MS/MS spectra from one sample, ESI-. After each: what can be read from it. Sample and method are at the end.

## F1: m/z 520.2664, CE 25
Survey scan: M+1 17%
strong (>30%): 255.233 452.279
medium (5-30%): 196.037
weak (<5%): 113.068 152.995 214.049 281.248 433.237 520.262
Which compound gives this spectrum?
Tentatively the lipid LPE 16:0 (C21H44NO7P, [M-H+HCOONa]-). Another ion of the same compound would help confirm this. Confidence 0.55. RT = 2.1 min.
Peaks: m/z 255.233 C16H31O2- | m/z 452.279 C21H43NO7P- | m/z 520.262 C22H44NNaO9P- precursor

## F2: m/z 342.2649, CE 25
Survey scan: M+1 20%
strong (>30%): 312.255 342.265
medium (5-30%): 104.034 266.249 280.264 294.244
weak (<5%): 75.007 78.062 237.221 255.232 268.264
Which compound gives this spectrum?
Likely Ser-C16:0, CCCCCCCCCCCCCCCC(=O)NC(CO)C(=O)O or a close isomer (C19H37NO4, [M-H]-). Class: Carboxylic acids and derivatives. Confidence 0.79. RT = 2.2 min.
Candidates for C19H37NO4 [M-H]-, with the chance of each: Ser-C16:0, CCCCCCCCCCCCCCCC(=O)NC(CO)C(=O)O, p=0.79 | not listed, p=0.21
Peaks: m/z 104.034 C3H6NO3- | m/z 237.221 C16H29O- | m/z 266.249 C17H32NO- | m/z 280.264 C18H34NO- | m/z 294.244 C18H32NO2- | m/z 312.255 C18H34NO3- | m/z 342.265 C19H36NO4- precursor

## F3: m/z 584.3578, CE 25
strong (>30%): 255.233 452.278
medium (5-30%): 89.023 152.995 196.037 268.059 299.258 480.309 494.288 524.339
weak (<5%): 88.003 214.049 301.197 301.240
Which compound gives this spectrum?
Ion formula probably C27H55NO10P-. Another ion of the same compound would help confirm this. Confidence 0.70. The spectrum may be mixed. RT = 2.1 min.
Peaks: m/z 152.995 C3H6O5P- | m/z 196.037 C5H11NO5P- | m/z 255.233 C16H31O2- | m/z 268.059 C8H15NO7P- | m/z 299.258 C18H35O3- | m/z 452.278 C21H43NO7P- | m/z 480.309 C23H47NO7P- | m/z 494.288 C23H45NO8P-

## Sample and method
Instrument: Thermo Q Exactive Plus Orbitrap
Preparation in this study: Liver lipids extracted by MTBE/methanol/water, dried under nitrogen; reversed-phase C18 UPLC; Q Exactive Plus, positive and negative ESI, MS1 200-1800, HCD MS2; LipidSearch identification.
Run type: pooled QC
Method: negative mode, reversed phase C18
This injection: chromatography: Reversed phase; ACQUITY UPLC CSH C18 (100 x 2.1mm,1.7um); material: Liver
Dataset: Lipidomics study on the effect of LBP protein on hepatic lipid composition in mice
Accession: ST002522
